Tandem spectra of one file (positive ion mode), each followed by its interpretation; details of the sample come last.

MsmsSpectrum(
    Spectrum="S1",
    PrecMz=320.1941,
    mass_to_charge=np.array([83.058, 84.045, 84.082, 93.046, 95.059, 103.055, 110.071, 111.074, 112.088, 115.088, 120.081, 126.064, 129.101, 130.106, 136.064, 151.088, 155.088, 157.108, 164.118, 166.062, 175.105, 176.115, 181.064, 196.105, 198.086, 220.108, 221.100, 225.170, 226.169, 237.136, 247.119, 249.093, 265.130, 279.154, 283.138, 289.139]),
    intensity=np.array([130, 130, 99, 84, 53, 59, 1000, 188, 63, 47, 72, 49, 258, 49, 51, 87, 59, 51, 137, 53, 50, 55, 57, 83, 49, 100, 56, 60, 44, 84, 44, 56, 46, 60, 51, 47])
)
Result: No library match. Formula: undetermined. Fragments with one fitting formula: 157.108 C6H13N4O+, 103.055 C8H7+, 84.045 C4H6NO+. It comes off at 208 s.

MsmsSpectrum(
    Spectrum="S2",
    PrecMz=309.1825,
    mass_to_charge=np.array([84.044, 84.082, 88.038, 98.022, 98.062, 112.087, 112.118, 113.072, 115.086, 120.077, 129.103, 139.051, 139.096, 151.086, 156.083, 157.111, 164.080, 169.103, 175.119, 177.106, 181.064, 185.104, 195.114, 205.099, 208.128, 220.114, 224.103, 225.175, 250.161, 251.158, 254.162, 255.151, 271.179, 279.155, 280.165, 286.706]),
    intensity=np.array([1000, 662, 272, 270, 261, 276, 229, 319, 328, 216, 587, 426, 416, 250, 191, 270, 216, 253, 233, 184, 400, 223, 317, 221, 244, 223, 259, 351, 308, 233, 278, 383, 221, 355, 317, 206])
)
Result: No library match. Formula: undetermined. Losses from the precursor: 3 H2O to 255.151. Fragments with one fitting formula: 115.086 C5H11N2O+, 113.072 C5H9N2O+, 84.082 C5H10N+, 84.044 C4H6NO+. It comes off at 209 s.

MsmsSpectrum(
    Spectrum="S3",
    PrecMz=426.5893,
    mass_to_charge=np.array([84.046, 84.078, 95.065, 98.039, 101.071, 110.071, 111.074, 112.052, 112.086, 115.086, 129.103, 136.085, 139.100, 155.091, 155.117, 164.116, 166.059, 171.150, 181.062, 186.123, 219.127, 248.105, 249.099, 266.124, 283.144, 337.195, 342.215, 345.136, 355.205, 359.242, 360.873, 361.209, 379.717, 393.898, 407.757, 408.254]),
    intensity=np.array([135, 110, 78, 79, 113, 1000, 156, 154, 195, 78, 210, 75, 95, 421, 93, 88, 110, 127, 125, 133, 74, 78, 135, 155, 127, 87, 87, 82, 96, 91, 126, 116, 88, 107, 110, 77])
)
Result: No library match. Formula: undetermined. Fragments with one fitting formula: 171.150 C9H19N2O+, 115.086 C5H11N2O+, 112.086 C5H10N3+, 110.071 C5H8N3+, 101.071 C4H9N2O+. It comes off at 210 s.

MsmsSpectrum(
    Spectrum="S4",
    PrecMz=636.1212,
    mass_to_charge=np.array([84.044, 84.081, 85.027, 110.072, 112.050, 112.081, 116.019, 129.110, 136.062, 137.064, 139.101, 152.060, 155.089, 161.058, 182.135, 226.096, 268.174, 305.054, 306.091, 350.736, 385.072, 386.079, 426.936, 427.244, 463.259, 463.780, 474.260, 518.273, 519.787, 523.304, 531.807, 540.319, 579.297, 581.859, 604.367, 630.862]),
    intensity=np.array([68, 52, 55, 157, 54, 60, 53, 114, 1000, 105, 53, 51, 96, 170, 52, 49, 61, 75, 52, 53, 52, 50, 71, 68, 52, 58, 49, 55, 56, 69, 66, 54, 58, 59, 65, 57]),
    ion=["C4H6NO+", "C5H10N+", "", "", "", "", "", "", "C5H6N5+", "", "", "", "", "", "", "", "", "", "", "", "", "", "", "", "", "", "", "", "", "", "", "", "", "", "", ""]
)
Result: Tentative composition C20H28N7O13P2+. It comes off at 212 s.
Structure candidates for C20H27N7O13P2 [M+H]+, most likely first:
- Cc1cn(C2CC(O)C(COP(=O)(O)OC3CC(n4cnc5c(N)ncnc54)OC3COP(=O)(O)O)O2)c(=O)[nH]c1=O, p=0.30
- other, p=0.70

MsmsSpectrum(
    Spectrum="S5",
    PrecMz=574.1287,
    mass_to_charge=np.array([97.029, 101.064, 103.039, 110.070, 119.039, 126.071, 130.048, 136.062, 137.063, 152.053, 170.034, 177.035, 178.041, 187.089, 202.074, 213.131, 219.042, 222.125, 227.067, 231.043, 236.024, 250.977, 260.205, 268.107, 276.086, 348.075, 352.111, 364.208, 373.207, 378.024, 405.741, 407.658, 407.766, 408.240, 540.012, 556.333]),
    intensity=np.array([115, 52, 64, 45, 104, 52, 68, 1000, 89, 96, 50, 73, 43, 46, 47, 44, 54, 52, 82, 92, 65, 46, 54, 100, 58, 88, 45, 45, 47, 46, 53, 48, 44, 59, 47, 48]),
    ion=["C5H5O2+", "", "C4H7O3+", "C5H8N3+", "", "", "", "", "", "", "", "", "", "", "", "", "", "", "", "", "", "", "", "", "", "", "", "", "", "", "", "", "", "", "", ""]
)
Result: Likely formula C19H24N7O12P ([M+H]+, ion C19H25N7O12P+). It comes off at 213 s.
Structure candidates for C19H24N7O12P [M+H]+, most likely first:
- Nc1ncnc2c1ncn2C1OC(CO)C(OP(=O)(O)OCC2OC(n3ccc(=O)[nH]c3=O)C(O)C2O)C1O, p=0.39
- Uridylyladenosine, Nc1ncnc2c1ncn2C1OC(COP(=O)(O)OC2C(CO)OC(n3ccc(=O)[nH]c3=O)C2O)C(O)C1O, p=0.12
- Nc1ncnc2c1ncn2C1OC(CO)C(O)C1OP(=O)(O)OCC1OC(n2ccc(=O)[nH]c2=O)C(O)C1O, p=0.07
- Nc1ncnc2c1ncn2C1OC(COP(=O)(O)OC2C(O)C(CO)OC2n2ccc(O)nc2=O)C(O)C1O, p=0.05
- Nc1ncnc2c1ncn2C1OC(CC(OP(=O)(O)O)C2OC(n3ccc(=O)[nH]c3=O)C(O)C2O)C(O)C1O, p=0.04
- other, p=0.33

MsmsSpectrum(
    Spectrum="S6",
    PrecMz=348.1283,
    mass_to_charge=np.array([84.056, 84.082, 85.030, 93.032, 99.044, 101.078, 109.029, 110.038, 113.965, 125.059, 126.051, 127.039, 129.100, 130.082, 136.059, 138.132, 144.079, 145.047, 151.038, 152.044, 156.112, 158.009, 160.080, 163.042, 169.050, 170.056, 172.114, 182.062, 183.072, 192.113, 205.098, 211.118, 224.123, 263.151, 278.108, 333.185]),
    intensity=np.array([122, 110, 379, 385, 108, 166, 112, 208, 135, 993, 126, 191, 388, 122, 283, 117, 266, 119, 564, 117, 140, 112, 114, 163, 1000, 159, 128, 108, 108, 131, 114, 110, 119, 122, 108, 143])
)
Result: Tentative composition C14H22NO9+. A better scan would help confirm this. It comes off at 215 s.

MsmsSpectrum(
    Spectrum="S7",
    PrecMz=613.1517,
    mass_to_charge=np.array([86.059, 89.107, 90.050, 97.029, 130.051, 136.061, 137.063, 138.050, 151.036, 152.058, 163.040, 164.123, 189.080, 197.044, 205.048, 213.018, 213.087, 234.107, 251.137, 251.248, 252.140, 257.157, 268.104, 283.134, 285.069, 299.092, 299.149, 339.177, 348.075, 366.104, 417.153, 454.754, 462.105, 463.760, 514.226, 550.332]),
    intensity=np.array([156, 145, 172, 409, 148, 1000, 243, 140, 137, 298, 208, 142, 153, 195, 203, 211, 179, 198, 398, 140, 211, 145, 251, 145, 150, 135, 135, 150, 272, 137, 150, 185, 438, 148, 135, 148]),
    ion=["", "C4H13N2+", "", "C5H5O2+", "C5H8NO3+", "", "", "", "", "", "C9H7O3+", "", "", "", "", "", "", "", "", "", "", "", "", "", "", "", "", "", "", "", "", "", "", "", "", ""]
)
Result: Likely formula C20H25N10O11P ([M+H]+, ion C20H26N10O11P+). Class: Purine nucleotides. It comes off at 217 s.
Structure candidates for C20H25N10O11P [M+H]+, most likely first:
- Nc1nc2c(ncn2C2OC(COP(=O)(O)OC3C(CO)OC(n4cnc5c(N)ncnc54)C3O)C(O)C2O)c(=O)[nH]1, p=0.20
- Nc1nc2c(ncn2C2OC(CO)C(O)C2OP(=O)(O)OCC2OC(n3cnc4c(N)ncnc43)C(O)C2O)c(=O)[nH]1, p=0.12
- Nc1nc2c(ncn2C2OC(CO)C(OP(=O)(O)OCC3OC(n4cnc5c(N)ncnc54)C(O)C3O)C2O)c(=O)[nH]1, p=0.07
- Nc1nc2c(ncn2C2OC(COP(=O)(O)OCC3OC(n4cnc5c(N)ncnc54)C(O)C3O)C(O)C2O)c(=O)[nH]1, p=0.06
- COC1OC(n2cnc3c(=O)[nH]c(N)nc32)C(O)C1OP(=O)(O)OCC1OC(n2cnc3c(N)ncnc32)C(O)C1O, p=0.03
- other, p=0.52

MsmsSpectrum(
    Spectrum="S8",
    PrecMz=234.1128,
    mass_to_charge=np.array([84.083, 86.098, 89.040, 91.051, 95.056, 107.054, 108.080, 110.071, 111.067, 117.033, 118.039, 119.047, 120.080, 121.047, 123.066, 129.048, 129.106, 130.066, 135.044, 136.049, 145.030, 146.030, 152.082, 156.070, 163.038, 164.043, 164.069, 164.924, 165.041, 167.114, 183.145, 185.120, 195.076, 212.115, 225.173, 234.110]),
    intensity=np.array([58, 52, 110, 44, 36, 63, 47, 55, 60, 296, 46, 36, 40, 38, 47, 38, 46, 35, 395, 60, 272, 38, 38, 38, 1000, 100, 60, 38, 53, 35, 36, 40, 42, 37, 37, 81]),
    ion=["", "", "", "", "", "", "C7H10N+", "", "", "C8H5O+", "", "", "", "", "", "", "", "", "C8H7O2+ (loss of C5H9NO)", "", "", "", "", "", "C9H7O3+ (loss of C4H9N)", "", "", "", "", "", "", "", "", "", "", ""]
)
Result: Ion formula C13H16NO3+; adduct and structure open. A better scan would help confirm this. It comes off at 218 s.

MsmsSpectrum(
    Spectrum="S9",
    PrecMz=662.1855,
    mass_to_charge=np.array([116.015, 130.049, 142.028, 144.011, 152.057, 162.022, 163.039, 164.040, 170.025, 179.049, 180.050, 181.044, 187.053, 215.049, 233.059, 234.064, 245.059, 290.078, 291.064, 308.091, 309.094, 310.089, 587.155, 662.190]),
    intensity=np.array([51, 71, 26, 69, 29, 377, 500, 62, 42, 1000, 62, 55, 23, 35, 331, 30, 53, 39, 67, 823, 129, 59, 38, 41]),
    ion=["", "C5H8NO3+", "", "C5H6NO2S+", "", "C5H8NO3S+", "C9H7O3+", "", "", "", "", "C8H9N2OS+", "", "", "", "", "", "", "", "", "", "", "", "C26H36N3O15S+ (precursor)"]
)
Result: Likely formula C26H35N3O15S ([M+H]+, ion C26H36N3O15S+). Class: Carboxylic acids and derivatives. It comes off at 219 s.

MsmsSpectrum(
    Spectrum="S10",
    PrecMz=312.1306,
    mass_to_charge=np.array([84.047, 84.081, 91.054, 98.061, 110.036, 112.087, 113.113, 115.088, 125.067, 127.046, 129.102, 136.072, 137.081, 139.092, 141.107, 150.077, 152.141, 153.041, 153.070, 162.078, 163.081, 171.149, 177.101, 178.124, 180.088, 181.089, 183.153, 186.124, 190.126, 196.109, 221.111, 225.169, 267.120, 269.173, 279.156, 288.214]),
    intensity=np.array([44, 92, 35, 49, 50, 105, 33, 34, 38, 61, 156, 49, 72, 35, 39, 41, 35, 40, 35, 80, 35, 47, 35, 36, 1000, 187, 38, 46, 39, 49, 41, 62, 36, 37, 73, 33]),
    ion=["", "C5H10N+", "", "C5H8NO+", "C4H4N3O+", "C5H10N3+", "", "", "", "", "", "C3H10N3O3+", "C5H13O4+", "", "", "C6H8N5+", "", "", "", "C7H8N5+", "", "", "", "", "C7H10N5O+", "", "", "C8H16N3O2+", "", "", "", "", "", "", "", ""]
)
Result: [M+H]+ of C12H17N5O5; probably N2,N2-Dimethylguanosine, CN(C)c1nc2c(ncn2C2OC(CO)C(O)C2O)c(=O)[nH]1 or a near isomer. It comes off at 220 s.
Structure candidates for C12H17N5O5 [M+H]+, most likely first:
- N2,N2-Dimethylguanosine, CN(C)c1nc2c(ncn2C2OC(CO)C(O)C2O)c(=O)[nH]1, p=0.48
- CN(C)c1ncnc2c1ncn2OC1OC(CO)C(O)C1O, p=0.05
- OCCNc1ncnc2c1ncn2C1OC(CO)C(O)C1O, p=0.03
- other, p=0.44

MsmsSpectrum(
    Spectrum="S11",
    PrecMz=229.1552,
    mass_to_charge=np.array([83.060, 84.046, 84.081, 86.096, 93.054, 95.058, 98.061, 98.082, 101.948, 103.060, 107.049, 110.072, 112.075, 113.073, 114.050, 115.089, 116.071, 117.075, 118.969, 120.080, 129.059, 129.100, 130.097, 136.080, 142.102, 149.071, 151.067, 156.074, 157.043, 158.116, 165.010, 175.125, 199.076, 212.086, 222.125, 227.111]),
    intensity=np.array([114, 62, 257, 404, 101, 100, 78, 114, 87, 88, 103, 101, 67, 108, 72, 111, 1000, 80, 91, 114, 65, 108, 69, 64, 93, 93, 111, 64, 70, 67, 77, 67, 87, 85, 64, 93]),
    ion=["C4H7N2+", "", "C5H10N+", "C5H12N+", "C3H9O3+", "", "C5H8NO+", "", "", "", "C7H7O+", "", "C6H10NO+", "", "", "", "C5H10NO2+", "", "", "", "", "", "", "", "", "C8H9N2O+ (loss of C3H12O2)", "", "", "", "", "", "", "", "", "", ""]
)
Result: Likely formula C11H20N2O3 ([M+H]+, ion C11H21N2O3+). Class: Carboxylic acids and derivatives. It comes off at 221 s.

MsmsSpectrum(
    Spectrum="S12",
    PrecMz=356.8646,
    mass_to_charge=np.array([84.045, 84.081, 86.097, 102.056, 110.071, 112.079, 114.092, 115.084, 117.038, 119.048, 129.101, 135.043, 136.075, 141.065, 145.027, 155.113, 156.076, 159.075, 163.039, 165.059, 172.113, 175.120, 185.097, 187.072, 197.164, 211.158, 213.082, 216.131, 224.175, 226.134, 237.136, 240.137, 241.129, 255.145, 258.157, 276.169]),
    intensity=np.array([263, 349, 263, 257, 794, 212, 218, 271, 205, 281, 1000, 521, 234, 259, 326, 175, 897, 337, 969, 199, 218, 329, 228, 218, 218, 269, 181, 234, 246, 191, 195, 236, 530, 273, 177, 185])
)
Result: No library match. Formula: undetermined. Fragments with one fitting formula: 156.076 C6H10N3O2+, 114.092 C6H12NO+, 86.097 C5H12N+, 84.081 C5H10N+, 84.045 C4H6NO+. It comes off at 221 s.

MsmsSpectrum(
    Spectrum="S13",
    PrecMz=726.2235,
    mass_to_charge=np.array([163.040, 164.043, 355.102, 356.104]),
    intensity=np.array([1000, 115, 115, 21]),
    ion=["C9H7O3+", "", "C16H19O9+", ""]
)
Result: Tentative composition C32H40NO18+. This ion alone may not settle the call. It comes off at 224 s.

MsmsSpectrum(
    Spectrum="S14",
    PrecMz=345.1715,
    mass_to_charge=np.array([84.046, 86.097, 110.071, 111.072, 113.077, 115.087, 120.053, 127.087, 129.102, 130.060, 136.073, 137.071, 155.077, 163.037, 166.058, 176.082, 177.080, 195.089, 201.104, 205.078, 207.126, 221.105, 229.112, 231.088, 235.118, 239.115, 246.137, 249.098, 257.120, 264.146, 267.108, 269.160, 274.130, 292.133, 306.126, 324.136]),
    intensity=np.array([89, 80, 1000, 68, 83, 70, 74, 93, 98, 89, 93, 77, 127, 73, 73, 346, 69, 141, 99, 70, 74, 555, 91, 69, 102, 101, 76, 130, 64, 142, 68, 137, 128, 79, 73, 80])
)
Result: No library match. Formula: undetermined. Fragments with one fitting formula: 115.087 C5H11N2O+, 86.097 C5H12N+. It comes off at 225 s.

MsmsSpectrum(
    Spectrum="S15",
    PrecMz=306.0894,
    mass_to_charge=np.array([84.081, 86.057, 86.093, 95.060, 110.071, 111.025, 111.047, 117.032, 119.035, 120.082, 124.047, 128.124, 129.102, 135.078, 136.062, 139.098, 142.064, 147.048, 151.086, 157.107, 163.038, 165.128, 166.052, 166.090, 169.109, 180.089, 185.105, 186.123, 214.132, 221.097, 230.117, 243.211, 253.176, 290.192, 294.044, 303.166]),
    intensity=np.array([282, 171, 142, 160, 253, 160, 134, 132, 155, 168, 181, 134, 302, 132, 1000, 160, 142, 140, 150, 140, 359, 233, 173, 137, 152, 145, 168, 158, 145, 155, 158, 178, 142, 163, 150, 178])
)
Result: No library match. Formula: undetermined. Fragments with one fitting formula: 95.060 C5H7N2+, 84.081 C5H10N+. It comes off at 226 s.

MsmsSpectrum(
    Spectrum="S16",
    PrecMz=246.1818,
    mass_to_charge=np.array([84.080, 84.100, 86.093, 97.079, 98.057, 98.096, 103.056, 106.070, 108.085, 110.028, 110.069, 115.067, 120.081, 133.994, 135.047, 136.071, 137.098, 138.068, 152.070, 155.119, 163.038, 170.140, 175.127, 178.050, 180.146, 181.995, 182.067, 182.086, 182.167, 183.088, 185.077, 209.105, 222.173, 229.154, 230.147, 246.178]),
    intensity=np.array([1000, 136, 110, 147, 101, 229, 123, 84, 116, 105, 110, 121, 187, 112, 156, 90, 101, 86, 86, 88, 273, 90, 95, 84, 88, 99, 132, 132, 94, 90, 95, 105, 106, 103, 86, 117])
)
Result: Tentative composition C11H24N3O3+. Much of the strong signal is not assigned to this ion. It comes off at 227 s.

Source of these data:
Organism or sample type: Solanum tuberosum
Mass spectrometer: maXis Impact
Strain: Mountain Rose
Treatment: Steamed
Method: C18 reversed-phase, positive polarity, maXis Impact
Flesh color: Red
Material: potato tuber
Title: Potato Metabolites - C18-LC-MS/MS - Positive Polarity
